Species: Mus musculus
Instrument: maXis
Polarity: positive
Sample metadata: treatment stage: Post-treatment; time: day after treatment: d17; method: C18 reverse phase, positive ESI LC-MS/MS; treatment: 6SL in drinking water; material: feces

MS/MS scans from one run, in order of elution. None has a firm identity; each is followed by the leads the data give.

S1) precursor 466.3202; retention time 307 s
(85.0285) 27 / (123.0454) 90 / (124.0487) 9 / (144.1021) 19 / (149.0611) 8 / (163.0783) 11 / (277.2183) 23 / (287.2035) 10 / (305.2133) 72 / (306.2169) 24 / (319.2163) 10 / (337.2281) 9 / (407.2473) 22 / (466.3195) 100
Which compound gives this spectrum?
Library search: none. Formula: undetermined. Precursor loses C3H9N to 407.2473. Low-mass fragments fit 144.1021 C7H14NO2+, 85.0285 C4H5O2+.

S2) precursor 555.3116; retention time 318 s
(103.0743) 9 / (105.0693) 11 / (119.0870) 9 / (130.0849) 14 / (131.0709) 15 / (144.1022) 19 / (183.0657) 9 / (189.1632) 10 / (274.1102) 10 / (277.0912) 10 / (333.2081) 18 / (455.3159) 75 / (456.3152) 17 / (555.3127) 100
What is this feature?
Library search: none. Formula: undetermined. Low-mass fragments fit 144.1022 C7H14NO2+, 131.0709 C6H11O3+, 105.0693 C8H9+.

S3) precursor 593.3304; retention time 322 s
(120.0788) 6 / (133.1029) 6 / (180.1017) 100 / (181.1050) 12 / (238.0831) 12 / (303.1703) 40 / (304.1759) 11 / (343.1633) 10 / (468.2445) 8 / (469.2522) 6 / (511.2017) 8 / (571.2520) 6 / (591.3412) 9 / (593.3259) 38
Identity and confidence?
Best ion formula, uncertain: C33H45N4O6+. Class: Tetrapyrroles and derivatives. (p = 0.58).
Fragment ions: 180.1017 C10H14NO2+ | 303.1703 C17H23N2O3+ | 343.1633 C19H23N2O4+ | 593.3259 C33H45N4O6+ precursor
Ranked candidates for C33H44N4O6 [M+H]+: Urobilinogen, CCC1=C(C)C(Cc2[nH]c(Cc3[nH]c(CC4NC(=O)C(C)=C4CC)c(C)c3CCC(=O)O)c(CCC(=O)O)c2C)NC1=O 0.47 | other 0.53

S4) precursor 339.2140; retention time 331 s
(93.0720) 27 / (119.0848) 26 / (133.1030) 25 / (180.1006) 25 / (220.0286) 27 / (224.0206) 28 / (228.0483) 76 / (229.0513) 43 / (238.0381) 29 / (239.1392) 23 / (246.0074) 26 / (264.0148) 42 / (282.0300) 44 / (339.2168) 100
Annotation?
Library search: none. Formula: undetermined. Low-mass fragments fit 119.0848 C9H11+.

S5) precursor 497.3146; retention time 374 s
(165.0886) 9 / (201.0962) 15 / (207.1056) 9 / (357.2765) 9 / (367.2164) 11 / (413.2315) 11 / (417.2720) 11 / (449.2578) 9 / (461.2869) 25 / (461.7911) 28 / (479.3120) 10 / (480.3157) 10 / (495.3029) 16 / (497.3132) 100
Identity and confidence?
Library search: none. Formula: undetermined.

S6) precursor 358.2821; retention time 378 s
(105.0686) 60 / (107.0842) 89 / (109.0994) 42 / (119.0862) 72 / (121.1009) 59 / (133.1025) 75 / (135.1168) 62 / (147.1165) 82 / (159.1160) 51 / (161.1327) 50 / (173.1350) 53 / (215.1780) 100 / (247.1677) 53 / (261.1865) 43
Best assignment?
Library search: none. Formula: undetermined. Low-mass fragments fit 161.1327 C12H17+, 147.1165 C11H15+, 135.1168 C10H15+, 121.1009 C9H13+, 119.0862 C9H11+.

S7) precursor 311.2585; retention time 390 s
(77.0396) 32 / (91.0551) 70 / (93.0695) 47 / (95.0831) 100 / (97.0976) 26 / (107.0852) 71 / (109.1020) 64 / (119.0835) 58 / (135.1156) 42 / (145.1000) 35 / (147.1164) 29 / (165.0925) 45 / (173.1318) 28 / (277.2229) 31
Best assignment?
Ion formula C19H35O3+; adduct and structure open. Some main peaks are unassigned, so the spectrum may be mixed.

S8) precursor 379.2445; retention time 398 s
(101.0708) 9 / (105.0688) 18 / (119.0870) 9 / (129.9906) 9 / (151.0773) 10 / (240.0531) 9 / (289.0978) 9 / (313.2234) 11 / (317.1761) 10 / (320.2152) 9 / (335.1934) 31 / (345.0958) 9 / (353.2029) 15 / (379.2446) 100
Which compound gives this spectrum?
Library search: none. Formula: undetermined. Low-mass fragments fit 105.0688 C8H9+, 101.0708 C4H9N2O+.

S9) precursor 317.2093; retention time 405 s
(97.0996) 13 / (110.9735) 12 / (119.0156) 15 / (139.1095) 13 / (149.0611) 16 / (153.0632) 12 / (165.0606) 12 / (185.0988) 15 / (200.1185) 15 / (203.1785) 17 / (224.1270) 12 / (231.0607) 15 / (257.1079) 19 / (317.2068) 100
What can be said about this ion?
Best ion formula, uncertain: C18H30NaO3+. A better scan would help confirm this. Some main peaks are unassigned, so the spectrum may be mixed.

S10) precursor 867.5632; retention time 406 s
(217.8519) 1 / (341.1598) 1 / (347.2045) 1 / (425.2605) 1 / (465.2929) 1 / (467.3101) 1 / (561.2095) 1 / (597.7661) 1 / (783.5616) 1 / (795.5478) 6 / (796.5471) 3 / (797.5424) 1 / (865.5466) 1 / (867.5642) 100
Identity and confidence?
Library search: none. Formula: undetermined.

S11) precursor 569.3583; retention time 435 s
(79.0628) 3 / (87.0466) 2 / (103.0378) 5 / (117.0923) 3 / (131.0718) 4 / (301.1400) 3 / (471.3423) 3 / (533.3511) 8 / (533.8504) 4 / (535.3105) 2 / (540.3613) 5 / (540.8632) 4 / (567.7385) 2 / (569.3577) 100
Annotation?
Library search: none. Formula: undetermined.

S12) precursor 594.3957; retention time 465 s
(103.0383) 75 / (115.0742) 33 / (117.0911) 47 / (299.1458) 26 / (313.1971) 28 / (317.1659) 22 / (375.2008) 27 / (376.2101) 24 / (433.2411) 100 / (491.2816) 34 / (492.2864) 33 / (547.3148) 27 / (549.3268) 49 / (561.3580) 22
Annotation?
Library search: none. Formula: undetermined. Low-mass fragments fit 117.0911 C6H13O2+, 103.0383 C4H7O3+.

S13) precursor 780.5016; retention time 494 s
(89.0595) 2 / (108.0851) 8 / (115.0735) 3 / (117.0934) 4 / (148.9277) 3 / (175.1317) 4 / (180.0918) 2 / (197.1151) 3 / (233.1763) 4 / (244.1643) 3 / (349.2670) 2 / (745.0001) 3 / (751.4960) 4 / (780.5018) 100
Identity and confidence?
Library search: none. Formula: undetermined. Low-mass fragments fit 89.0595 C4H9O2+.

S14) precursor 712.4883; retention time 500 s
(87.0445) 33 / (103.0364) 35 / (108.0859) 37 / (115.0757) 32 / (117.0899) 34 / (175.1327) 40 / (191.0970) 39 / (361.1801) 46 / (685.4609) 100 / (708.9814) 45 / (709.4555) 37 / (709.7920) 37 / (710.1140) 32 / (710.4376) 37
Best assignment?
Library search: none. Formula: undetermined. Low-mass fragments fit 115.0757 C6H11O2+, 87.0445 C4H7O2+.

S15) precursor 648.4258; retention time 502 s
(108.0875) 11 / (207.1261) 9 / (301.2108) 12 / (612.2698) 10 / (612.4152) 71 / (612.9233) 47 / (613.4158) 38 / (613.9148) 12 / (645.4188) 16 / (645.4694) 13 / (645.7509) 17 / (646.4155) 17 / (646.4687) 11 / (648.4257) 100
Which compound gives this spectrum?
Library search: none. Formula: undetermined.

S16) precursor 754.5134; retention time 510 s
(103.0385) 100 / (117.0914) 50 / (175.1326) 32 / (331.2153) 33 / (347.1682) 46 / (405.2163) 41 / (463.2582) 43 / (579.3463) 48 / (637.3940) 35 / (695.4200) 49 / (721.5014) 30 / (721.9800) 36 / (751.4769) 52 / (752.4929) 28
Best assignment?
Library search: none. Formula: undetermined. Low-mass fragments fit 117.0914 C6H13O2+, 103.0385 C4H7O3+.

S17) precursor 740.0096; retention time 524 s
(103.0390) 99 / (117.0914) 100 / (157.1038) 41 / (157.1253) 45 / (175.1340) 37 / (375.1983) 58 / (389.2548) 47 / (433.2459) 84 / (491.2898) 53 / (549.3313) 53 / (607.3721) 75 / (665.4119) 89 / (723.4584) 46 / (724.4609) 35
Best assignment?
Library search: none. Formula: undetermined. Low-mass fragments fit 117.0914 C6H13O2+, 103.0390 C4H7O3+.

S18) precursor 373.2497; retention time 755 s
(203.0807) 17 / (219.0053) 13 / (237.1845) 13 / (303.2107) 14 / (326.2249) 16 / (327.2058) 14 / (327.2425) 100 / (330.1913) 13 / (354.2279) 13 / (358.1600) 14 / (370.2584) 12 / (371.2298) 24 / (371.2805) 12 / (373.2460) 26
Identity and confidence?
Best ion formula, uncertain: C22H33N2O3+.

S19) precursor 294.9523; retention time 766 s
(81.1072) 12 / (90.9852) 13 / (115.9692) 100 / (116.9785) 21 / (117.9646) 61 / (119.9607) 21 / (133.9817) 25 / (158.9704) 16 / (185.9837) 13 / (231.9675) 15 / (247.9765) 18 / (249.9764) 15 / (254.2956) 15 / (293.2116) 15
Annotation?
Reads as inorganic or metal-containing ion. (p = 0.65)
